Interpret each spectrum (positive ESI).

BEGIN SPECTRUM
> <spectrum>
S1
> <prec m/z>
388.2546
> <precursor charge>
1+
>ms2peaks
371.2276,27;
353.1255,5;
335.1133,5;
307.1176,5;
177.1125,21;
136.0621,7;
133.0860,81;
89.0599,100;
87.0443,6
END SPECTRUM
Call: [M+NH4]+ of C16H34O9, probably Octaethylene glycol, OCCOCCOCCOCCOCCOCCOCCOCCO. Class: Organooxygen compounds. (p = 0.89). RT = 3.6 min.
Candidates for C16H34O9 [M+NH4]+, with the chance of each: Octaethylene glycol, OCCOCCOCCOCCOCCOCCOCCOCCO 89% | other 11%
Assigned peaks: 87.0443: C4H7O2+ | 89.0599: C4H9O2+ | 133.0860: C6H13O3+ | 177.1125: C8H17O4+ | 371.2276: C16H35O9+ (loss of NH3)

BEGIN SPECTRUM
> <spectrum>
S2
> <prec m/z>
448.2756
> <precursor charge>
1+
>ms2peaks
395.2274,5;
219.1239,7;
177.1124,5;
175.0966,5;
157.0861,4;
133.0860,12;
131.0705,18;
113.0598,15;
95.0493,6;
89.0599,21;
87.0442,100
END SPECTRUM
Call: Ion formula probably C18H42NO11+. (p = 0.66). RT = 3.7 min.
Assigned peaks: 87.0442: C4H7O2+ | 89.0599: C4H9O2+ | 95.0493: C6H7O+ | 113.0598: C6H9O2+ | 131.0705: C6H11O3+ | 133.0860: C6H13O3+ | 157.0861: C8H13O3+ | 175.0966: C8H15O4+ | 177.1124: C8H17O4+ | 219.1239: C10H19O5+ | 395.2274: C18H35O9+ (loss of 2 H2O + NH3)

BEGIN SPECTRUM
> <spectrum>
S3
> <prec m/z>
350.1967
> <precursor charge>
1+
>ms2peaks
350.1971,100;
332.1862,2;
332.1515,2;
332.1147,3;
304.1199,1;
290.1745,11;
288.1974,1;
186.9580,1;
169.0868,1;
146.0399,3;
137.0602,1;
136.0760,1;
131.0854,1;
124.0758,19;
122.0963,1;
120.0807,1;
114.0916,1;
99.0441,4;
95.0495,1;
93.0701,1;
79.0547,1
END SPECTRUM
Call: Ion formula probably C19H28NO5+. (p = 0.64). RT = 3.8 min.
Assigned peaks: 79.0547: C6H7+ | 93.0701: C7H9+ | 95.0495: C6H7O+ | 99.0441: C5H7O2+ | 114.0916: C6H12NO+ | 120.0807: C8H10N+ | 122.0963: C8H12N+ | 124.0758: C7H10NO+ | 131.0854: C10H11+ | 136.0760: C8H10NO+ | 137.0602: C8H9O2+ | 169.0868: C9H13O3+ | 290.1745: C17H24NO3+ (loss of C2H4O2) | 332.1862: C19H26NO4+ (loss of H2O) | 350.1971: C19H28NO5+ (precursor)

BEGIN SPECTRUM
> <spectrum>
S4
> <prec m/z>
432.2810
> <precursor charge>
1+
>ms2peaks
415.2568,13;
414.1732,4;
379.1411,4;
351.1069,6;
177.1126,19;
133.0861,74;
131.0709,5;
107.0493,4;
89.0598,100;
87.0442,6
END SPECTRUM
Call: [M+NH4]+ of C18H38O10, probably Nonaethylene glycol, OCCOCCOCCOCCOCCOCCOCCOCCOCCO. Class: Organooxygen compounds. (p = 0.86). RT = 3.9 min.
Candidates for C18H38O10 [M+NH4]+, with the chance of each: Nonaethylene glycol, OCCOCCOCCOCCOCCOCCOCCOCCOCCO 86% | other 14%
Assigned peaks: 87.0442: C4H7O2+ | 89.0598: C4H9O2+ | 107.0493: C7H7O+ | 131.0709: C6H11O3+ | 133.0861: C6H13O3+ | 177.1126: C8H17O4+

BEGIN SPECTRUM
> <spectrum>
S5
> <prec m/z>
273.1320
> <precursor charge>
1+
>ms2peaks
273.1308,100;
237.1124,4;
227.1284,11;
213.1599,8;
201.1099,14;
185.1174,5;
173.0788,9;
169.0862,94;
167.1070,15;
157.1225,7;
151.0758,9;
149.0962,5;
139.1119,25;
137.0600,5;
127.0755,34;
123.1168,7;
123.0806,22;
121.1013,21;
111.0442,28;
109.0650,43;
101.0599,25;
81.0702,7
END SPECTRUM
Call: Fragments with one fitting formula: 169.0862 C9H13O3+, 167.1070 C10H15O2+, 157.1225 C9H17O2+, 151.0758 C9H11O2+, 149.0962 C10H13O+, 139.1119 C9H15O+, 137.0600 C8H9O2+, 127.0755 C7H11O2+, 123.1168 C9H15+, 123.0806 C8H11O+, 121.1013 C9H13+, 111.0442 C6H7O2+, 109.0650 C7H9O+, 101.0599 C5H9O2+, 81.0702 C6H9+. Candidate ion formulas, none certain: C11H22NaO6+ 0.10. RT = 3.9 min

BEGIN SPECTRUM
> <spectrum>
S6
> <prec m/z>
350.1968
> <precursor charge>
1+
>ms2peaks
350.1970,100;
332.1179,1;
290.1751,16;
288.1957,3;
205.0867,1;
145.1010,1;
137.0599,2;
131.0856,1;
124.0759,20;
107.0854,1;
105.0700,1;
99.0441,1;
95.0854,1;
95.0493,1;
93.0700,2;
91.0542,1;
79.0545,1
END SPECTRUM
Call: Ion formula probably C19H28NO5+. (p = 0.86). RT = 3.9 min.
Assigned peaks: 79.0545: C6H7+ | 91.0542: C7H7+ | 93.0700: C7H9+ | 95.0493: C6H7O+ | 95.0854: C7H11+ | 99.0441: C5H7O2+ | 105.0700: C8H9+ | 107.0854: C8H11+ | 124.0759: C7H10NO+ | 131.0856: C10H11+ | 137.0599: C8H9O2+ | 145.1010: C11H13+ | 205.0867: C12H13O3+ | 288.1957: C18H26NO2+ (loss of CH2O3) | 290.1751: C17H24NO3+ (loss of C2H4O2) | 350.1970: C19H28NO5+ (precursor)

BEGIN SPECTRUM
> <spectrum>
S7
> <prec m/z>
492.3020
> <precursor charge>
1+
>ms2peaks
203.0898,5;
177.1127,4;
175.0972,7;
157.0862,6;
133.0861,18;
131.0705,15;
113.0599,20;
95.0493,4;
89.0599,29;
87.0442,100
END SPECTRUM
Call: [M+NH4]+ of C20H42O12; a weak lead is OCCOCCOCCOCCOCCOOCCOCCOCCOCCOCCO or something close to it. Class: Organooxygen compounds. (p = 0.52). RT = 3.9 min.
Candidates for C20H42O12 [M+NH4]+, with the chance of each: OCCOCCOCCOCCOCCOOCCOCCOCCOCCOCCO 20% | other 80%
Assigned peaks: 87.0442: C4H7O2+ | 89.0599: C4H9O2+ | 95.0493: C6H7O+ | 113.0599: C6H9O2+ | 131.0705: C6H11O3+ | 133.0861: C6H13O3+ | 157.0862: C8H13O3+ | 175.0972: C8H15O4+ | 177.1127: C8H17O4+

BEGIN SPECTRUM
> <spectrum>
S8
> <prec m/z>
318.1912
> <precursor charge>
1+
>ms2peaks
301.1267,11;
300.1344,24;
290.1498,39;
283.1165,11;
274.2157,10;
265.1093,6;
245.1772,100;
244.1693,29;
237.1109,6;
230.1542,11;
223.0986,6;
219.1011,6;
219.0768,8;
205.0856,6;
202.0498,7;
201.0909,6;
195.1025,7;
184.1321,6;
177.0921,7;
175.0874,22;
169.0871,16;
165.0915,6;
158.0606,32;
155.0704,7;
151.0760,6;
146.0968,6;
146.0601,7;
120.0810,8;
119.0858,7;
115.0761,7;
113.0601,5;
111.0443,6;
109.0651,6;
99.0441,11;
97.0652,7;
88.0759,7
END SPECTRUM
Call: Ion formula C15H28NO6+; adduct and structure open. This scan alone may not settle the call. RT = 3.9 min

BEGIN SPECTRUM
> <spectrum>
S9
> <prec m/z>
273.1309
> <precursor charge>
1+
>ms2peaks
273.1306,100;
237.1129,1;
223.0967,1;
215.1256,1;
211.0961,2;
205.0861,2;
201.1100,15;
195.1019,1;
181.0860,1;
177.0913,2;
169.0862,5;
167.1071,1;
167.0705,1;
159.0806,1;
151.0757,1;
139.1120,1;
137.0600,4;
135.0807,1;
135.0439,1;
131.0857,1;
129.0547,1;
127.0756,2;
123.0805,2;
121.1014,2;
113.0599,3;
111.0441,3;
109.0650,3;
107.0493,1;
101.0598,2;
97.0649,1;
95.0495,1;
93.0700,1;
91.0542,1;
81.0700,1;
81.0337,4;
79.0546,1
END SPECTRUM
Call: C11H22NaO6+; most likely C11H22O6 as [M+Na]+. No structure assigned. (p = 0.73). RT = 4.0 min.
Assigned peaks: 79.0546: C6H7+ | 81.0337: C5H5O+ | 81.0700: C6H9+ | 91.0542: C7H7+ | 93.0700: C7H9+ | 95.0495: C6H7O+ | 97.0649: C6H9O+ | 101.0598: C5H9O2+ | 107.0493: C7H7O+ | 109.0650: C7H9O+ | 111.0441: C6H7O2+ | 113.0599: C6H9O2+ | 121.1014: C9H13+ | 123.0805: C8H11O+ | 127.0756: C7H11O2+ | 129.0547: C6H9O3+ | 131.0857: C10H11+ | 135.0439: C8H7O2+ | 135.0807: C9H11O+ | 137.0600: C8H9O2+ | 139.1120: C9H15O+ | 151.0757: C9H11O2+ | 167.0705: C9H11O3+ | 167.1071: C10H15O2+ | 169.0862: C9H13O3+ | 177.0913: C11H13O2+ (loss of H9NaO4) | 181.0860: C10H13O3+ (loss of CH9NaO3) | 195.1019: C11H15O3+ (loss of H7NaO3) | 201.1100: C8H18NaO4+ (loss of C3H4O2) | 215.1256: C9H20NaO4+ (loss of C2H2O2) | 273.1306: C11H22NaO6+ (precursor)

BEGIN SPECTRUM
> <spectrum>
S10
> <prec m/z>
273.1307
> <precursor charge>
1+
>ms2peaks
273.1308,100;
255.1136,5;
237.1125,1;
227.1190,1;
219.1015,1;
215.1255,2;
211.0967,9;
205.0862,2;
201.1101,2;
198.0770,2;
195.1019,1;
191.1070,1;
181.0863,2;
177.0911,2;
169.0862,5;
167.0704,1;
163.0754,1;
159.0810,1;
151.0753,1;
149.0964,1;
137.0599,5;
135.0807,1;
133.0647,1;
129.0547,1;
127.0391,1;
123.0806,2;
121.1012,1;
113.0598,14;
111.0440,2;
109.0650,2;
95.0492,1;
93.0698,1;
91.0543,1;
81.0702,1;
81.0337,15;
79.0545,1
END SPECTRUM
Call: Ion formula probably C11H22NaO6+. (p = 0.59). RT = 4.1 min.
Assigned peaks: 79.0545: C6H7+ | 81.0337: C5H5O+ | 81.0702: C6H9+ | 91.0543: C7H7+ | 93.0698: C7H9+ | 95.0492: C6H7O+ | 109.0650: C7H9O+ | 111.0440: C6H7O2+ | 113.0598: C6H9O2+ | 121.1012: C9H13+ | 123.0806: C8H11O+ | 127.0391: C6H7O3+ | 129.0547: C6H9O3+ | 133.0647: C9H9O+ | 135.0807: C9H11O+ | 137.0599: C8H9O2+ | 149.0964: C10H13O+ | 151.0753: C9H11O2+ | 163.0754: C10H11O2+ | 167.0704: C9H11O3+ | 169.0862: C9H13O3+ | 177.0911: C11H13O2+ (loss of H9NaO4) | 181.0863: C10H13O3+ (loss of CH9NaO3) | 195.1019: C11H15O3+ (loss of H7NaO3) | 201.1101: C8H18NaO4+ (loss of C3H4O2) | 215.1255: C9H20NaO4+ (loss of C2H2O2) | 273.1308: C11H22NaO6+ (precursor)

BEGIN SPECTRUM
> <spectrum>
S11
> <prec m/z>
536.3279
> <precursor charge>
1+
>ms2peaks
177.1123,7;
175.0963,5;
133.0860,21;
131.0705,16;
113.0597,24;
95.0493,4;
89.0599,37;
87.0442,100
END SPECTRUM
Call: C22H50NO13+; most likely C22H46O13 as [M+NH4]+. No structure assigned. (p = 0.84). RT = 4.1 min.
Assigned peaks: 87.0442: C4H7O2+ | 89.0599: C4H9O2+ | 95.0493: C6H7O+ | 113.0597: C6H9O2+ | 131.0705: C6H11O3+ | 133.0860: C6H13O3+ | 175.0963: C8H15O4+ | 177.1123: C8H17O4+

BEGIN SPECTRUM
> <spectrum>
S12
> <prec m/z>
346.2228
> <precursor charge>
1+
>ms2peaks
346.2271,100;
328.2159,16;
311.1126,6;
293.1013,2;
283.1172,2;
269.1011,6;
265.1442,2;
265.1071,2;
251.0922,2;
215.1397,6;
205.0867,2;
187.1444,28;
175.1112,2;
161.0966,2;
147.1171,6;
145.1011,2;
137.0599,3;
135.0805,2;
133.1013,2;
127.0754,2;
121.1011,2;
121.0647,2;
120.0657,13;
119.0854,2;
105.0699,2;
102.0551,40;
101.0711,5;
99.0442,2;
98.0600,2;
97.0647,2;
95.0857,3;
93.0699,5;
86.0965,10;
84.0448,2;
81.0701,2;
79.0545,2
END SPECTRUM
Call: Fragments with one fitting formula: 145.1011 C11H13+, 137.0599 C8H9O2+, 133.1013 C10H13+, 121.0647 C8H9O+, 120.0657 C4H10NO3+, 119.0854 C9H11+, 105.0699 C8H9+, 102.0551 C4H8NO2+, 101.0711 C4H9N2O+, 98.0600 C5H8NO+, 97.0647 C6H9O+, 95.0857 C7H11+, 93.0699 C7H9+, 86.0965 C5H12N+, 84.0448 C4H6NO+, 81.0701 C6H9+. RT = 4.1 min

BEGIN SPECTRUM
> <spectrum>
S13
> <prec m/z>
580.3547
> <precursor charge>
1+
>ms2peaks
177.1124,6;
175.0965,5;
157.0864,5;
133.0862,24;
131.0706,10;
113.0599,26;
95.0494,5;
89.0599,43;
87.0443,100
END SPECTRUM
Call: Ion formula probably C24H54NO14+. (p = 0.66). RT = 4.3 min.
Candidates for C24H50O14 [M+NH4]+, with the chance of each: OCCOCCOCCOCCOCCOCCOCCOCCOCCOCCOCCOCCOO 20% | OCCOCCOCCOCCOCCOCCOOCCOCCOCCOCCOCCOCCO 4% | other 76%
Assigned peaks: 87.0443: C4H7O2+ | 89.0599: C4H9O2+ | 95.0494: C6H7O+ | 113.0599: C6H9O2+ | 131.0706: C6H11O3+ | 133.0862: C6H13O3+ | 157.0864: C8H13O3+ | 175.0965: C8H15O4+ | 177.1124: C8H17O4+

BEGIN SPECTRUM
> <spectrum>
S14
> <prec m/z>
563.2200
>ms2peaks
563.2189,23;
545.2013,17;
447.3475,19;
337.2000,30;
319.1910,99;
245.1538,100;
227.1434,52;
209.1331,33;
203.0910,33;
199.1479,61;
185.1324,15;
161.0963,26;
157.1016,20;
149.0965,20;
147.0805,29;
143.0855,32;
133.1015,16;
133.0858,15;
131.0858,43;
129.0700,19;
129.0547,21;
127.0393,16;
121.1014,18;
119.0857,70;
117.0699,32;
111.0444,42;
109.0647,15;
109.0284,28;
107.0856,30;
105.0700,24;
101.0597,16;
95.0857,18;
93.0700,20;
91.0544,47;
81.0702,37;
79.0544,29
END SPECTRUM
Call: Candidate ion formulas, none certain: C22H35N4O13+ 0.82. The first would be C22H34N4O13 as [M+H]+. If C22H35N4O13+: assigned ions: 245.1538 C16H21O2+, 227.1434 C16H19O+, 209.1331 C16H17+, 203.0910 C9H15O5+, 199.1479 C15H19+, 185.1324 C14H17+, 161.0963 C11H13O+, 157.1016 C12H13+, 149.0965 C10H13O+, 147.0805 C10H11O+, 143.0855 C11H11+, 133.1015 C10H13+, 133.0858 C6H13O3+, 131.0858 C10H11+, 129.0700 C10H9+, 129.0547 C6H9O3+, 127.0393 C6H7O3+, 121.1014 C9H13+, 119.0857 C9H11+, 117.0699 C9H9+, 111.0444 C6H7O2+, 109.0647 C7H9O+, 109.0284 C6H5O2+, 107.0856 C8H11+, 105.0700 C8H9+, 101.0597 C5H9O2+, 95.0857 C7H11+, 93.0700 C7H9+, 91.0544 C7H7+, 81.0702 C6H9+, 79.0544 C6H7+. RT = 4.4 min

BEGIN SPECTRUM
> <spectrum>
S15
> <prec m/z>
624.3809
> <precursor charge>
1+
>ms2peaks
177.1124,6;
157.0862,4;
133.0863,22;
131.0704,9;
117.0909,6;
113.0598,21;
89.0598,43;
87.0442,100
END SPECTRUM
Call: Fragments with one fitting formula: 133.0863 C6H13O3+, 131.0704 C6H11O3+, 117.0909 C6H13O2+, 113.0598 C6H9O2+, 89.0598 C4H9O2+, 87.0442 C4H7O2+. RT = 4.5 min

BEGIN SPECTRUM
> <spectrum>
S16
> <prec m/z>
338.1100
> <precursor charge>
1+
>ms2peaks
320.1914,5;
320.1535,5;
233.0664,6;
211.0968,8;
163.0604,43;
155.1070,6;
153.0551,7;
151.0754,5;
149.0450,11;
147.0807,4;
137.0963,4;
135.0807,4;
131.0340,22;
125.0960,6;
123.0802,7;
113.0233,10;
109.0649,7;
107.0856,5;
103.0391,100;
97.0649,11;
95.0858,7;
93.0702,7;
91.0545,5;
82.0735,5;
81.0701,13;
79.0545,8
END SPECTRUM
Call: Fragments with one fitting formula: 163.0604 C6H11O5+, 155.1070 C9H15O2+, 153.0551 C8H9O3+, 149.0450 C5H9O5+, 131.0340 C5H7O4+, 125.0960 C8H13O+, 123.0802 C8H11O+, 113.0233 C5H5O3+, 109.0649 C7H9O+, 107.0856 C8H11+, 103.0391 C4H7O3+, 97.0649 C6H9O+, 95.0858 C7H11+, 93.0702 C7H9+, 81.0701 C6H9+, 79.0545 C6H7+. RT = 4.6 min

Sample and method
Species: Pseudo-nitzschia delicatissima
Mass spectrometer: Q-Exactive
Extract: unfiltered
Material: culture dissolved organic matter
Dataset: Pseudonitzschia Metabolomes
